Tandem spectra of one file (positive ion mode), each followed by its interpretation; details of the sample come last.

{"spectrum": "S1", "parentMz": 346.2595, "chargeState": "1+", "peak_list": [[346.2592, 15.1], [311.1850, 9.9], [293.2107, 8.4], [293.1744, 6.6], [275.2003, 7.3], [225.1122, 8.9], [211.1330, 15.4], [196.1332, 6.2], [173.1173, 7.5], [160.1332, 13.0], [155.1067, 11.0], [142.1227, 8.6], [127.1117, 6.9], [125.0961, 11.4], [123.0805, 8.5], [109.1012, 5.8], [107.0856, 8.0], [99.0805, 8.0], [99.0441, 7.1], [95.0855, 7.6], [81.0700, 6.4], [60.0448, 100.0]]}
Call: Ion formula probably C18H36NO5+. A better scan would help confirm this. Retention time: 2.5 min.
Peaks:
  346.2592 = C18H36NO5+ precursor
  293.2107 = C18H29O3+ (2 H2O + NH3 lost)
  275.2003 = C18H27O2+ (H9NO3 lost)
  173.1173 = C9H17O3+
  160.1332 = C8H18NO2+
  155.1067 = C9H15O2+
  127.1117 = C8H15O+
  125.0961 = C8H13O+
  109.1012 = C8H13+
  107.0856 = C8H11+
  99.0805 = C6H11O+
  99.0441 = C5H7O2+
  95.0855 = C7H11+
  81.0700 = C6H9+

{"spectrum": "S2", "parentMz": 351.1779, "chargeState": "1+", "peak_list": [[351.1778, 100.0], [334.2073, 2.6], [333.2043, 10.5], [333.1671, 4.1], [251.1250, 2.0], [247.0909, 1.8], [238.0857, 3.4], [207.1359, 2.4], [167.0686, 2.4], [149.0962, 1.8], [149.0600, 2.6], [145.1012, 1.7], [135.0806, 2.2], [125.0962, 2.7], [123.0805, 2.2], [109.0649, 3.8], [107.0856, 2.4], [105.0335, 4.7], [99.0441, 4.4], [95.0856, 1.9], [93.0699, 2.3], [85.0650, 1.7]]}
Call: Likely formula C17H28O6 ([M+Na]+, ion C17H28NaO6+). Retention time: 2.4 min.
Peaks:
  351.1778 = C17H28NaO6+ precursor
  333.1671 = C17H26NaO5+ (H2O lost)
  251.1250 = C12H20NaO4+
  207.1359 = C11H20NaO2+
  167.0686 = C7H12NaO3+
  149.0962 = C10H13O+
  149.0600 = C9H9O2+
  145.1012 = C11H13+
  135.0806 = C9H11O+
  125.0962 = C8H13O+
  109.0649 = C7H9O+
  107.0856 = C8H11+
  105.0335 = C7H5O+
  99.0441 = C5H7O2+
  95.0856 = C7H11+
  93.0699 = C7H9+
  85.0650 = C5H9O+

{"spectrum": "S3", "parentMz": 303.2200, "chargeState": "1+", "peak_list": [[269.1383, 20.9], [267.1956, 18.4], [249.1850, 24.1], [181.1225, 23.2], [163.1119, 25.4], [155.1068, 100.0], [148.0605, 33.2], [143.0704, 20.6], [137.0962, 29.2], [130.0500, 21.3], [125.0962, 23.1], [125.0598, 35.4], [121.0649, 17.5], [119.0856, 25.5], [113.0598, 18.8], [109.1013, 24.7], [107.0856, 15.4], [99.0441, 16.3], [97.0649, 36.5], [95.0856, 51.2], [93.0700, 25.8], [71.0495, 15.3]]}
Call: Fragments with one fitting formula: 125.0962 C8H13O+, 109.1013 C8H13+, 99.0441 C5H7O2+, 97.0649 C6H9O+, 95.0856 C7H11+, 93.0700 C7H9+, 71.0495 C4H7O+. Retention time: 2.4 min.

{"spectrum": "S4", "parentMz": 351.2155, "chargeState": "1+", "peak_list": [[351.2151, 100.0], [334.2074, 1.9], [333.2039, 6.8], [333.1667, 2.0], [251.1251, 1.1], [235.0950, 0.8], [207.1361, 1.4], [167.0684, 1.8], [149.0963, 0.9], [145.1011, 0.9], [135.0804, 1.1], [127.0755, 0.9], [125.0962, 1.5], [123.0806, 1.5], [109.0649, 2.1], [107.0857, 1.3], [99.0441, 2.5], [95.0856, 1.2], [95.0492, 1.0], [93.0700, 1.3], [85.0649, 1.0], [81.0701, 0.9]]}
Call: Likely formula C18H32O5 ([M+Na]+, ion C18H32NaO5+). A better scan would help confirm this. Retention time: 2.4 min.
Peaks:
  351.2151 = C18H32NaO5+ precursor
  333.2039 = C18H30NaO4+ (H2O lost)
  251.1251 = C12H20NaO4+
  235.0950 = C11H16NaO4+
  207.1361 = C11H20NaO2+
  167.0684 = C7H12NaO3+
  149.0963 = C10H13O+
  145.1011 = C11H13+
  135.0804 = C9H11O+
  127.0755 = C7H11O2+
  125.0962 = C8H13O+
  109.0649 = C7H9O+
  107.0857 = C8H11+
  99.0441 = C5H7O2+
  95.0856 = C7H11+
  95.0492 = C6H7O+
  93.0700 = C7H9+
  85.0649 = C5H9O+
  81.0701 = C6H9+
Structure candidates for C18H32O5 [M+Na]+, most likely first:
  12-(5-ethyloxolan-2-yl)-7,12-dihydroxydodec-9-enoic acid, CCC1CCC(C(O)CC=CCC(O)CCCCCC(=O)O)O1 (0.11)
  CCC(O)C1CC(O)C(CC=CCCCCCCCC(=O)O)O1 (0.04)
  not listed (0.85)

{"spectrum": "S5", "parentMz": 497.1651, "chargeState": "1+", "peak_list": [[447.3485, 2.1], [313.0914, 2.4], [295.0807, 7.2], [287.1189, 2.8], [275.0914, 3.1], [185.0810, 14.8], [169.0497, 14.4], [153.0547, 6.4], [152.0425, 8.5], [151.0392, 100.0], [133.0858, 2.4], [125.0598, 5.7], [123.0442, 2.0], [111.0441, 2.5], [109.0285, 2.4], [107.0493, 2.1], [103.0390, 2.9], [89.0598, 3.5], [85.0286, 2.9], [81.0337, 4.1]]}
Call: Tentatively COc1cc(C(=O)OCC2OC(Oc3cc(OC)c(OC)c(OC)c3)C(O)C(O)C2O)ccc1O or a related isomer (C23H28O12, [M+H]+). Retention time: 2.4 min.
Peaks:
  295.0807 = C14H15O7+
  185.0810 = C9H13O4+
  169.0497 = C8H9O4+
  153.0547 = C8H9O3+
  151.0392 = C8H7O3+
  125.0598 = C7H9O2+
  81.0337 = C5H5O+
Structure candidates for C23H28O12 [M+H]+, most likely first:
  COc1cc(C(=O)OCC2OC(Oc3cc(OC)c(OC)c(OC)c3)C(O)C(O)C2O)ccc1O (0.53)
  not listed (0.47)

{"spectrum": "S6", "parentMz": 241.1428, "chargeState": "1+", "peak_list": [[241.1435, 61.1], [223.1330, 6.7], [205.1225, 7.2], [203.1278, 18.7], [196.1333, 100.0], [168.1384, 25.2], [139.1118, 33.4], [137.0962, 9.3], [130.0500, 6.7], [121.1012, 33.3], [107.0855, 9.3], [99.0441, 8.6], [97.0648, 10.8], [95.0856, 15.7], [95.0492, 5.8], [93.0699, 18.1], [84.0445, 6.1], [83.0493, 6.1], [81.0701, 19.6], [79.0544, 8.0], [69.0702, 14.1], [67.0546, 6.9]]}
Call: Ion formula probably C13H21O4+. Retention time: 2.4 min.
Peaks:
  241.1435 = C13H21O4+ precursor
  223.1330 = C13H19O3+ (H2O lost)
  205.1225 = C13H17O2+ (2 H2O lost)
  203.1278 = C10H19O4+ (C3H2 lost)
  139.1118 = C9H15O+
  137.0962 = C9H13O+
  121.1012 = C9H13+
  107.0855 = C8H11+
  99.0441 = C5H7O2+
  97.0648 = C6H9O+
  95.0856 = C7H11+
  95.0492 = C6H7O+
  93.0699 = C7H9+
  83.0493 = C5H7O+
  81.0701 = C6H9+
  79.0544 = C6H7+
  69.0702 = C5H9+
  67.0546 = C5H7+
Structure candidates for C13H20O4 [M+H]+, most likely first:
  bis(prop-2-enyl) heptanedioate, C=CCOC(=O)CCCCCC(=O)OCC=C (0.04)
  C#CCOC(=O)CCCCCCCCC(=O)O (in silico) (0.03)
  9-acetyloxynona-2,7-dienyl acetate, CC(=O)OCC=CCCCC=CCOC(C)=O (0.03)
  not listed (0.90)

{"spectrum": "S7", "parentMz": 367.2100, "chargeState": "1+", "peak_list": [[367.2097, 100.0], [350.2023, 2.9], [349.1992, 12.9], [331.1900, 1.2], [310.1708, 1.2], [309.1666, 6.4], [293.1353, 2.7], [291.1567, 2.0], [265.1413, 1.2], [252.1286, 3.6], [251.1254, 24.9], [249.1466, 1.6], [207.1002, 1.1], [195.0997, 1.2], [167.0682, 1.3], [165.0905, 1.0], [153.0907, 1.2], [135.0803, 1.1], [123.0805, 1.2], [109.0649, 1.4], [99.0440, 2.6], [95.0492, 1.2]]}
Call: Reads as magnesium adduct ion (MgC16H36O5Cl+). Retention time: 2.4 min.

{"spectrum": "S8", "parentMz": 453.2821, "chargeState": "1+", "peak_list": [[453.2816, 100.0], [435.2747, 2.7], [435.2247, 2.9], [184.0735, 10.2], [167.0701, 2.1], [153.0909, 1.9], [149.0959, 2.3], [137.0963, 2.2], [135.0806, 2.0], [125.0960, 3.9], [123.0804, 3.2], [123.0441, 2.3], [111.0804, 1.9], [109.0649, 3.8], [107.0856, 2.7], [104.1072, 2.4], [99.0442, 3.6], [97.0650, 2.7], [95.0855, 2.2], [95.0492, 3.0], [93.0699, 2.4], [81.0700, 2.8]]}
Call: Fragments with one fitting formula: 137.0963 C9H13O+, 135.0806 C9H11O+, 123.0441 C7H7O2+, 111.0804 C7H11O+, 109.0649 C7H9O+, 107.0856 C8H11+, 104.1072 C5H14NO+, 99.0442 C5H7O2+, 97.0650 C6H9O+, 95.0855 C7H11+, 95.0492 C6H7O+, 93.0699 C7H9+, 81.0700 C6H9+. Often a marker: 104.1072 (choline); isomers are possible. Retention time: 2.4 min.

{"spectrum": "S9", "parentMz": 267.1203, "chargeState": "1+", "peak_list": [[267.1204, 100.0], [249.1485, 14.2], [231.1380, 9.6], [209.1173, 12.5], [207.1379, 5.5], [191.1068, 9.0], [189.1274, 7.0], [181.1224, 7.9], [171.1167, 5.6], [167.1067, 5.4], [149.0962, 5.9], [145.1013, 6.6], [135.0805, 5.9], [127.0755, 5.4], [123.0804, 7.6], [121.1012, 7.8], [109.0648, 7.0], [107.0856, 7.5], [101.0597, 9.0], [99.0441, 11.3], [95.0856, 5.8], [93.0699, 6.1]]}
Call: Likely formula C12H20O5 ([M+Na]+, ion C12H20NaO5+). Retention time: 2.4 min.
Peaks:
  267.1204 = C12H20NaO5+ precursor
  209.1173 = C12H17O3+ (H3NaO2 lost)
  191.1068 = C12H15O2+ (H5NaO3 lost)
  181.1224 = C11H17O2+ (CH3NaO3 lost)
  167.1067 = C10H15O2+
  149.0962 = C10H13O+
  145.1013 = C11H13+
  135.0805 = C9H11O+
  127.0755 = C7H11O2+
  121.1012 = C9H13+
  109.0648 = C7H9O+
  107.0856 = C8H11+
  101.0597 = C5H9O2+
  99.0441 = C5H7O2+
  95.0856 = C7H11+
  93.0699 = C7H9+

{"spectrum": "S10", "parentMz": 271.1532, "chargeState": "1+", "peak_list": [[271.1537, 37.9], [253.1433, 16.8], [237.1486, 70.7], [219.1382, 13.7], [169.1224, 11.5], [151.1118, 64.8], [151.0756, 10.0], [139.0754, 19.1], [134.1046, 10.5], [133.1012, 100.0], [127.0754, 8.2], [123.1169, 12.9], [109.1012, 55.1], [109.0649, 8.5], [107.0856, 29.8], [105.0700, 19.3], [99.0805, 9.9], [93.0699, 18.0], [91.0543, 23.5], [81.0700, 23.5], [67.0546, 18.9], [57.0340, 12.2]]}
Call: Ion formula probably C14H23O5+. A better scan would help confirm this. Retention time: 2.5 min.
Peaks:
  271.1537 = C14H23O5+ precursor
  253.1433 = C14H21O4+ (H2O lost)
  169.1224 = C10H17O2+
  151.1118 = C10H15O+
  151.0756 = C9H11O2+
  139.0754 = C8H11O2+
  133.1012 = C10H13+
  127.0754 = C7H11O2+
  123.1169 = C9H15+
  109.1012 = C8H13+
  109.0649 = C7H9O+
  107.0856 = C8H11+
  105.0700 = C8H9+
  99.0805 = C6H11O+
  93.0699 = C7H9+
  91.0543 = C7H7+
  81.0700 = C6H9+
  67.0546 = C5H7+
  57.0340 = C3H5O+

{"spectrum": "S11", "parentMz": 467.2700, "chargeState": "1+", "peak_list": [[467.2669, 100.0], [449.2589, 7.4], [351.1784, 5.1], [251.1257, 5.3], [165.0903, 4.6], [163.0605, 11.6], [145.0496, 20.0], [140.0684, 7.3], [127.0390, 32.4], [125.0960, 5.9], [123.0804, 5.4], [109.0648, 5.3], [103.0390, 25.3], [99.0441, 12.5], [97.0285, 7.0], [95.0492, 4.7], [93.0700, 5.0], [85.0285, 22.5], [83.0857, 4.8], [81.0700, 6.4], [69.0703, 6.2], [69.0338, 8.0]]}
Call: Losses from the precursor: H2O to 449.2589. Fragments with one fitting formula: 127.0390 C6H7O3+, 109.0648 C7H9O+, 103.0390 C4H7O3+, 99.0441 C5H7O2+, 97.0285 C5H5O2+, 95.0492 C6H7O+, 93.0700 C7H9+, 85.0285 C4H5O2+, 83.0857 C6H11+, 81.0700 C6H9+, 69.0703 C5H9+, 69.0338 C4H5O+. Retention time: 2.4 min.

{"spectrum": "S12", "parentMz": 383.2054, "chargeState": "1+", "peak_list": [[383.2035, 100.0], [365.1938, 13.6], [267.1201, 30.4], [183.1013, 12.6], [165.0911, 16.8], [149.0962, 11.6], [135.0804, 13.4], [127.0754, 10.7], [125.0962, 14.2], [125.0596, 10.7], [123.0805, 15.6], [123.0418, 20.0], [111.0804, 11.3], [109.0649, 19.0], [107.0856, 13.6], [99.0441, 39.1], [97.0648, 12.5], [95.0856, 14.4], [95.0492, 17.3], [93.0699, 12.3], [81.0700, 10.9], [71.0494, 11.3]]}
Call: Fragments with one fitting formula: 149.0962 C10H13O+, 127.0754 C7H11O2+, 125.0962 C8H13O+, 111.0804 C7H11O+, 109.0649 C7H9O+, 107.0856 C8H11+, 99.0441 C5H7O2+, 97.0648 C6H9O+, 95.0856 C7H11+, 95.0492 C6H7O+, 93.0699 C7H9+, 81.0700 C6H9+, 71.0494 C4H7O+. Tentative formulas, best first: C18H32NaO7+ (100% of fragment height). Retention time: 2.5 min.

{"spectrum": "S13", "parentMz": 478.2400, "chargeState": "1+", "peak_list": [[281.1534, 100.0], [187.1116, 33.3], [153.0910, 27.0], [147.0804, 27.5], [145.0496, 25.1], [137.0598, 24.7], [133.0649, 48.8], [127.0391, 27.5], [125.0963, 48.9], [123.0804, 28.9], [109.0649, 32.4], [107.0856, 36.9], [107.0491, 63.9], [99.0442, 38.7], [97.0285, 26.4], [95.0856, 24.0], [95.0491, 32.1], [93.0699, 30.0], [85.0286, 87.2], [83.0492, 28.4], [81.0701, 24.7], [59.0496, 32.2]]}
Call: Fragments with one fitting formula: 127.0391 C6H7O3+, 125.0963 C8H13O+, 109.0649 C7H9O+, 107.0856 C8H11+, 107.0491 C7H7O+, 99.0442 C5H7O2+, 97.0285 C5H5O2+, 95.0856 C7H11+, 95.0491 C6H7O+, 93.0699 C7H9+, 85.0286 C4H5O2+, 83.0492 C5H7O+, 81.0701 C6H9+, 59.0496 C3H7O+. Tentative formulas, best first: C20H36N3O10+ (100% of fragment height). Retention time: 2.5 min.

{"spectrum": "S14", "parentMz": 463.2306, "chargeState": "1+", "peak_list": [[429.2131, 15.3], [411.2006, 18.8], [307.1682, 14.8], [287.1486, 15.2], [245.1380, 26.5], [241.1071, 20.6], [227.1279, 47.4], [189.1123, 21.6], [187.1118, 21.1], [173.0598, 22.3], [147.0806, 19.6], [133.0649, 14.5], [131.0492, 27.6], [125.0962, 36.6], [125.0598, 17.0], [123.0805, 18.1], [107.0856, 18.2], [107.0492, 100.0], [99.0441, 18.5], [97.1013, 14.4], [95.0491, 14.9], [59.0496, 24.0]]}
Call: Ion formula probably C25H35O8+. A better scan would help confirm this. Retention time: 2.5 min.
Peaks:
  411.2006 = C21H31O8+ (C4H4 lost)
  287.1486 = C14H23O6+
  245.1380 = C12H21O5+
  241.1071 = C12H17O5+
  227.1279 = C12H19O4+
  189.1123 = C9H17O4+
  187.1118 = C13H15O+
  173.0598 = C11H9O2+
  147.0806 = C10H11O+
  133.0649 = C9H9O+
  131.0492 = C9H7O+
  125.0962 = C8H13O+
  125.0598 = C7H9O2+
  107.0856 = C8H11+
  107.0492 = C7H7O+
  99.0441 = C5H7O2+
  97.1013 = C7H13+
  95.0491 = C6H7O+
  59.0496 = C3H7O+

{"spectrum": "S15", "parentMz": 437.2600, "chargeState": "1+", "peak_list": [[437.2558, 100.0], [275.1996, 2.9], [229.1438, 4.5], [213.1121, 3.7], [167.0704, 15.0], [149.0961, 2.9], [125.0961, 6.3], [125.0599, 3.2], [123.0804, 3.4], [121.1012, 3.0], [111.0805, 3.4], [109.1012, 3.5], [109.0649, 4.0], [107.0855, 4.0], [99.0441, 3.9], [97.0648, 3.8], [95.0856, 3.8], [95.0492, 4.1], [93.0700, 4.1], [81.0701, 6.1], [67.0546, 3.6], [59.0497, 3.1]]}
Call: Tentative formulas, best first: C18H37N4O8+ (100% of fragment height). Top candidate: [M+H]+ of C18H36N4O8. If C18H37N4O8+: peaks explained: 229.1438 C12H21O4+, 213.1121 C11H17O4+, 167.0704 C9H11O3+, 149.0961 C10H13O+, 125.0961 C8H13O+, 125.0599 C7H9O2+, 121.1012 C9H13+, 111.0805 C7H11O+, 109.1012 C8H13+, 109.0649 C7H9O+, 107.0855 C8H11+, 99.0441 C5H7O2+, 97.0648 C6H9O+, 95.0856 C7H11+, 95.0492 C6H7O+, 93.0700 C7H9+, 81.0701 C6H9+, 67.0546 C5H7+, 59.0497 C3H7O+. Retention time: 2.4 min.

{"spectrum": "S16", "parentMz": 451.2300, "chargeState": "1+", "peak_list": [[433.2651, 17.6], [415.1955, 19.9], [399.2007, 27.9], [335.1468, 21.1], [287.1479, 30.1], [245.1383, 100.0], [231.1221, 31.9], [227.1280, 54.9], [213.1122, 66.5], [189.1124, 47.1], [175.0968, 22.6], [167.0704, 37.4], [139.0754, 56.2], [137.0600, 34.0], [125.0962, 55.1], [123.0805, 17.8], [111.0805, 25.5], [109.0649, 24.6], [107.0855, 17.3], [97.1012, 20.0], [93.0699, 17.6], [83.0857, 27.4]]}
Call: Likely formula C22H36O8 ([M+Na]+, ion C22H36NaO8+). Another ion of the same compound would help confirm this. Retention time: 2.5 min.
Peaks:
  335.1468 = C16H24NaO6+
  245.1383 = C12H21O5+
  231.1221 = C11H19O5+
  227.1280 = C12H19O4+
  213.1122 = C11H17O4+
  189.1124 = C9H17O4+
  175.0968 = C8H15O4+
  167.0704 = C9H11O3+
  139.0754 = C8H11O2+
  137.0600 = C8H9O2+
  125.0962 = C8H13O+
  111.0805 = C7H11O+
  109.0649 = C7H9O+
  107.0855 = C8H11+
  97.1012 = C7H13+
  93.0699 = C7H9+
  83.0857 = C6H11+

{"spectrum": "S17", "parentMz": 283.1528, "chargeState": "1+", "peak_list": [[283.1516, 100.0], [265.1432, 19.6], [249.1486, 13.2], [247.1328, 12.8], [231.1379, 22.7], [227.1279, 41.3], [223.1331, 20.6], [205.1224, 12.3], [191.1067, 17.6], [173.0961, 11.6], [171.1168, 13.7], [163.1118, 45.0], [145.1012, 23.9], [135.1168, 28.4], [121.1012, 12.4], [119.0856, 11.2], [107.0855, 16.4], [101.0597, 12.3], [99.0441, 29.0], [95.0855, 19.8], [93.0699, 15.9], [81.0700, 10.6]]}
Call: Losses from the precursor: H2O to 265.1432, 2 H2O to 247.1328, C2H4O2 to 223.1331, C6H10O5 to 121.1012. Tentative formulas, best first: C15H23O5+ (100% of fragment height). If C15H23O5+: main product ions: 265.1432 C15H21O4+, 247.1328 C15H19O3+, 227.1279 C12H19O4+, 223.1331 C13H19O3+, 205.1224 C13H17O2+, 191.1067 C12H15O2+, 173.0961 C12H13O+, 171.1168 C13H15+, 163.1118 C11H15O+, 145.1012 C11H13+, 135.1168 C10H15+, 121.1012 C9H13+, 119.0856 C9H11+, 107.0855 C8H11+, 101.0597 C5H9O2+, 99.0441 C5H7O2+, 95.0855 C7H11+, 93.0699 C7H9+, 81.0700 C6H9+. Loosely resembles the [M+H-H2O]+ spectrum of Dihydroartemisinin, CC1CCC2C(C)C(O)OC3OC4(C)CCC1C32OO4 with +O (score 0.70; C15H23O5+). Retention time: 2.4 min.

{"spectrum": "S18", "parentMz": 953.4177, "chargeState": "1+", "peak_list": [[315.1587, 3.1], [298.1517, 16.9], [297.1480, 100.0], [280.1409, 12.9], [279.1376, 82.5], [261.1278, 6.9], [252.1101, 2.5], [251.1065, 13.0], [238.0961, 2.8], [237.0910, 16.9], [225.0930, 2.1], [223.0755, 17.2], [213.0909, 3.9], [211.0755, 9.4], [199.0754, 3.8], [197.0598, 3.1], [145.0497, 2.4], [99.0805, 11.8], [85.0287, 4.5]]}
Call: Ion formula probably C50H65O18+. Retention time: 2.4 min.
Peaks:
  297.1480 = C19H21O3+
  279.1376 = C19H19O2+
  261.1278 = C19H17O+
  251.1065 = C17H15O2+
  237.0910 = C16H13O2+
  223.0755 = C15H11O2+
  211.0755 = C14H11O2+
  99.0805 = C6H11O+
  85.0287 = C4H5O2+
Structure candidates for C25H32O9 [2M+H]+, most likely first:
  OCC1OC(OC2CCc3ccc(O)c(c3)-c3cc(ccc3O)CCC(O)C2)C(O)C(O)C1O (0.24)
  not listed (0.76)

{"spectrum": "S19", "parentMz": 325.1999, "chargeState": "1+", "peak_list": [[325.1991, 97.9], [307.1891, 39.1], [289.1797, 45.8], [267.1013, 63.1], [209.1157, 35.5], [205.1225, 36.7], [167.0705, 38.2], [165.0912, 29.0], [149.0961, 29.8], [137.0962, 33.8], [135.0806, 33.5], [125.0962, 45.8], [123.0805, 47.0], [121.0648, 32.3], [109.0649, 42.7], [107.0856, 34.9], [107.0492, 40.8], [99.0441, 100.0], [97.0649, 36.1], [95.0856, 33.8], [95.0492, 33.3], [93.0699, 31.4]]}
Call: Losses from the precursor: H2O to 307.1891, 2 H2O to 289.1797. Fragments with one fitting formula: 149.0961 C10H13O+, 137.0962 C9H13O+, 135.0806 C9H11O+, 125.0962 C8H13O+, 121.0648 C8H9O+, 109.0649 C7H9O+, 107.0856 C8H11+, 107.0492 C7H7O+, 99.0441 C5H7O2+, 97.0649 C6H9O+, 95.0856 C7H11+, 95.0492 C6H7O+, 93.0699 C7H9+. Retention time: 2.5 min.

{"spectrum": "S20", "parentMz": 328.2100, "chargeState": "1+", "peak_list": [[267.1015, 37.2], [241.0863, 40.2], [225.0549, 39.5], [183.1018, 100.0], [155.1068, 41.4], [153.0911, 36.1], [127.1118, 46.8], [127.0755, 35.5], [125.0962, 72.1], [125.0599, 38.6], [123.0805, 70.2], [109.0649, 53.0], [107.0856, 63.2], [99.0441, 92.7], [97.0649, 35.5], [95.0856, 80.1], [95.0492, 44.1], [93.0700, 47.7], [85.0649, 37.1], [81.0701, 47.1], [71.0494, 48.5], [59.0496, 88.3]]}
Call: Ion formula probably C17H30NO5+. Another ion of the same compound would help confirm this. Retention time: 2.5 min.
Peaks:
  183.1018 = C10H15O3+
  155.1068 = C9H15O2+
  153.0911 = C9H13O2+
  127.1118 = C8H15O+
  127.0755 = C7H11O2+
  125.0962 = C8H13O+
  125.0599 = C7H9O2+
  109.0649 = C7H9O+
  107.0856 = C8H11+
  99.0441 = C5H7O2+
  97.0649 = C6H9O+
  95.0856 = C7H11+
  95.0492 = C6H7O+
  93.0700 = C7H9+
  85.0649 = C5H9O+
  81.0701 = C6H9+
  71.0494 = C4H7O+
  59.0496 = C3H7O+

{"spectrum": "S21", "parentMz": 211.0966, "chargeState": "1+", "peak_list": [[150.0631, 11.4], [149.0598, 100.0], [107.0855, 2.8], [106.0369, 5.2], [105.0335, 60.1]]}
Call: Tentatively 2-(2-Hydroxyethoxy)ethyl benzoate, O=C(OCCOCCO)c1ccccc1 or a related isomer (C11H14O4, [M+H]+). Class: Benzene and substituted derivatives. Retention time: 2.4 min.
Peaks:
  149.0598 = C9H9O2+ (C2H6O2 lost)
  105.0335 = C7H5O+
Structure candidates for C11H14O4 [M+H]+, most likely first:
  2-(2-Hydroxyethoxy)ethyl benzoate, O=C(OCCOCCO)c1ccccc1 (0.44)
  not listed (0.56)

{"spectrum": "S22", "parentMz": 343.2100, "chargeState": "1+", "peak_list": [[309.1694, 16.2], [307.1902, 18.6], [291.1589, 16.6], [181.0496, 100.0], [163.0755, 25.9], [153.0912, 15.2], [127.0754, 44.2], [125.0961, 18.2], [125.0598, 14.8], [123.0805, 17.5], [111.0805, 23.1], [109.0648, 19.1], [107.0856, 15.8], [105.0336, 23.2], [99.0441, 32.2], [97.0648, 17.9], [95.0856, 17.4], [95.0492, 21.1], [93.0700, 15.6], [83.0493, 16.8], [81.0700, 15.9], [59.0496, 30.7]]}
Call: Likely formula C18H30O6 ([M+H]+, ion C18H31O6+). Retention time: 2.4 min.
Peaks:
  309.1694 = C17H25O5+ (CH6O lost)
  307.1902 = C18H27O4+ (2 H2O lost)
  291.1589 = C17H23O4+ (CH8O2 lost)
  181.0496 = C9H9O4+
  163.0755 = C10H11O2+
  153.0912 = C9H13O2+
  127.0754 = C7H11O2+
  125.0961 = C8H13O+
  125.0598 = C7H9O2+
  111.0805 = C7H11O+
  109.0648 = C7H9O+
  107.0856 = C8H11+
  105.0336 = C7H5O+
  99.0441 = C5H7O2+
  97.0648 = C6H9O+
  95.0856 = C7H11+
  95.0492 = C6H7O+
  93.0700 = C7H9+
  83.0493 = C5H7O+
  81.0700 = C6H9+
  59.0496 = C3H7O+

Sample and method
Species: Homo sapiens
Acquired on: Q Exactive
Study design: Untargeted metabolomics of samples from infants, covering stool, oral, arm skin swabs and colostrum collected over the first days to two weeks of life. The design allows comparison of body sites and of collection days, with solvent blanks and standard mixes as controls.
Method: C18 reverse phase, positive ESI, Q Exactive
Material: oral cavity swab
Extract: ethanol-water (9:1)
Time: day 14
Keywords: SEED, untargeted metabolomics, fecal
Accession: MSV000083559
